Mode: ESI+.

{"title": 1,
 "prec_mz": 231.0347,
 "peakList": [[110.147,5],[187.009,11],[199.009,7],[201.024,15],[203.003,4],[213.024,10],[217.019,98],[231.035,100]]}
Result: Reads as metal adduct ion. (p = 0.51). It comes off at 145 s. Collision energy 23.

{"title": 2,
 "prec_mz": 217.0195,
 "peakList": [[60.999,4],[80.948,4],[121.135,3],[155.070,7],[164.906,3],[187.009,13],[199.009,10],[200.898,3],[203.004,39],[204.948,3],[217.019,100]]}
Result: Mass differences fit H2O to 199.009, CH2O to 187.009. Ranked ion formulas (unconfirmed): C8H10ClN2OS+, score 0.82. The first would be C8H9ClN2OS as [M+H]+. Under C8H10ClN2OS+: assigned ions: 203.004 C7H8ClN2OS+, 199.009 C8H8ClN2S+, 187.009 C7H8ClN2S+. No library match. It comes off at 148 s. Collision energy 23.

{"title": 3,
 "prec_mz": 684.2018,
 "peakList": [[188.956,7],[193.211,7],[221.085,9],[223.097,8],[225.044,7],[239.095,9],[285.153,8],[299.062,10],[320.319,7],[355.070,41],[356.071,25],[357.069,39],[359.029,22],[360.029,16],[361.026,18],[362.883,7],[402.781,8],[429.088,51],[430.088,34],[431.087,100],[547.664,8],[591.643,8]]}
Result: Reads as siloxane background ion. A better scan would help confirm this. (p = 0.93). It comes off at 145 s. Collision energy 23.

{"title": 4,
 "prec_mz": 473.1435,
 "peakList": [[51.022,1,"C4H3+"],[82.945,1],[127.953,1],[193.049,3,"C10H9O4+"],[224.121,1],[308.972,1],[342.054,1],[359.077,1,"C18H15O8+ (loss of C6H10O2)"],[382.102,1],[385.092,17,"C20H17O8+ (loss of C4H8O2)"],[403.102,1,"C20H19O9+ (loss of C4H6O)"],[429.118,14,"C22H21O9+ (loss of C2H4O)"],[473.143,100,"C24H25O10+ (precursor)"]]}
Result: Tentatively O=C1OCCOCCOC(=O)c2cccc(c2)C(=O)OCCOCCOC(=O)c2cccc1c2 or a related isomer (C24H24O10, [M+H]+). (p = 0.52). It comes off at 147 s. Collision energy 23.
Ranked candidates for C24H24O10 [M+H]+: O=C1OCCOCCOC(=O)c2ccc(cc2)C(=O)OCCOCCOC(=O)c2ccc1cc2 (0.30); O=C1OCCOCCOC(=O)c2cccc(c2)C(=O)OCCOCCOC(=O)c2cccc1c2 (0.26); O=C1OCCOCCOC(=O)c2ccccc2C(=O)OCCOCCOC(=O)c2ccccc21 (0.05); something else (0.39)

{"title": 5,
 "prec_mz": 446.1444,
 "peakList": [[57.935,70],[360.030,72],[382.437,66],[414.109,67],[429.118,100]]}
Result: Tentative composition C22H24NO9+. Another ion of the same compound would help confirm this. It comes off at 154 s. Collision energy 23.

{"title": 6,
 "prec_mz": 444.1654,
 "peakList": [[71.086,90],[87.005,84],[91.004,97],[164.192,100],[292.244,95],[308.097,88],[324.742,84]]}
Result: Tentative composition C23H26NO8+. Another ion of the same compound would help confirm this. It comes off at 149 s. Collision energy 23.

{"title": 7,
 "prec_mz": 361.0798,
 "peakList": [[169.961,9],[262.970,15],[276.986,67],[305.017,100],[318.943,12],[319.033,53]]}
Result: Reads as metal adduct ion. (p = 0.75). It comes off at 146 s. Collision energy 23.

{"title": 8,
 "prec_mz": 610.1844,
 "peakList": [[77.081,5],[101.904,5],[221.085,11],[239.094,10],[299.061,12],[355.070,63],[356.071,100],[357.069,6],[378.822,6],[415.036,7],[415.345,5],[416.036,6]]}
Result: Reads as siloxane background ion. (p = 0.95). It comes off at 154 s. Collision energy 23.

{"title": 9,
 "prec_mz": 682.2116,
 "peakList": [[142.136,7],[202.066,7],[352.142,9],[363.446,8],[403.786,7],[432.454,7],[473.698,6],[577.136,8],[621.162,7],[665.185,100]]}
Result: Mass differences fit NH3 to 665.185. Ranked ion formulas (unconfirmed): C31H36F3N3O9P+, score 0.10. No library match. It comes off at 152 s. Collision energy 23.

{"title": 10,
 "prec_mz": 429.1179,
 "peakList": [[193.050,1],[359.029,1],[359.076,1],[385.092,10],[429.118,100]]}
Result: Reads as siloxane background ion. A better scan would help confirm this. (p = 0.93). It comes off at 149 s. Collision energy 23.

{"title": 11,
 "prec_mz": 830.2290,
 "peakList": [[193.050,11,"C10H9O4+"],[813.202,100,"C42H37O17+ (loss of NH3)"],[814.205,5]]}
Result: [M+NH4]+ of C42H36O17; best candidate, uncertain: O=C1OCCOCCOC(=O)c2ccc(cc2)C(=O)OCCOC(=O)c2ccc(cc2)C(=O)OCCOC(=O)c2ccc(cc2)C(=O)OCCOC(=O)c2ccc1cc2. (p = 0.54). It comes off at 150 s. Collision energy 23.
Ranked candidates for C42H36O17 [M+NH4]+: O=C1OCCOCCOC(=O)c2ccc(cc2)C(=O)OCCOC(=O)c2ccc(cc2)C(=O)OCCOC(=O)c2ccc(cc2)C(=O)OCCOC(=O)c2ccc1cc2 (0.54); something else (0.46)

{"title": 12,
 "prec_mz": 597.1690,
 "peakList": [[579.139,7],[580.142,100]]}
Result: Mass differences fit NH3 to 580.142. Ranked ion formulas (unconfirmed): C27H30N2NaO12+, score 0.68; C33H29N2O7S+, score 0.13. The first would be C27H30N2O12 as [M+Na]+. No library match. It comes off at 150 s. Collision energy 23.

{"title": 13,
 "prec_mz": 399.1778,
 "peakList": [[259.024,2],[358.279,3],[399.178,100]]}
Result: Tentative composition C21H28NaO6+. A better scan would help confirm this. It comes off at 146 s. Collision energy 23.

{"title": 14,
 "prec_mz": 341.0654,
 "peakList": [[51.082,3],[59.087,3],[80.948,5],[99.080,4],[143.136,3],[149.023,7,"C8H5O3+ (loss of C10H8O4)"],[171.102,6],[173.096,5],[186.867,3],[193.050,37,"C10H9O4+ (loss of C8H4O3)"],[202.826,3],[297.040,3,"C16H9O6+ (loss of C2H4O)"],[312.732,3],[313.070,5,"C17H13O6+ (loss of CO)"],[322.840,3],[323.144,4],[341.066,100,"C18H13O7+ (precursor)"]]}
Result: Tentative composition C18H13O7+. A better scan would help confirm this. (p = 0.70) The spectrum may be mixed. It comes off at 148 s. Collision energy 23.
Ranked candidates for C18H14O8 [M+H-H2O]+: O=C(O)c1ccccc1C(=O)OCCOC(=O)c1ccccc1C(=O)O (0.13); something else (0.87)

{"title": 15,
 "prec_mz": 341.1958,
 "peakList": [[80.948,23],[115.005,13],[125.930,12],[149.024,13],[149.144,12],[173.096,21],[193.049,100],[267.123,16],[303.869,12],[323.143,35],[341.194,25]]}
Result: Tentative composition C18H29O6+. Another ion of the same compound would help confirm this. It comes off at 151 s. Collision energy 23.

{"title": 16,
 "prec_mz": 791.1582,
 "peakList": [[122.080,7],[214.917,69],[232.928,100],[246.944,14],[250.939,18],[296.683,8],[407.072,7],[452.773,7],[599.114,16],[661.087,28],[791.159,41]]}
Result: Tentative composition C40H32NaO16+. Another ion of the same compound would help confirm this. Some main peaks are unassigned, so the spectrum may be mixed. It comes off at 147 s. Collision energy 23.

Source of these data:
Source: Homo sapiens
MS platform: Thermo Orbitrap Exploris 240
Study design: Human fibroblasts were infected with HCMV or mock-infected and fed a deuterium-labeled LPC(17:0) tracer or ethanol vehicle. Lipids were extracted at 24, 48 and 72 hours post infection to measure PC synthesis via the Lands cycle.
Time: 24 hours post infection
Treatment: HCMV infection (TB40/E-GFP)
Strain: HFF-hTERT fibroblasts
Material: cultured fibroblast cells
Study: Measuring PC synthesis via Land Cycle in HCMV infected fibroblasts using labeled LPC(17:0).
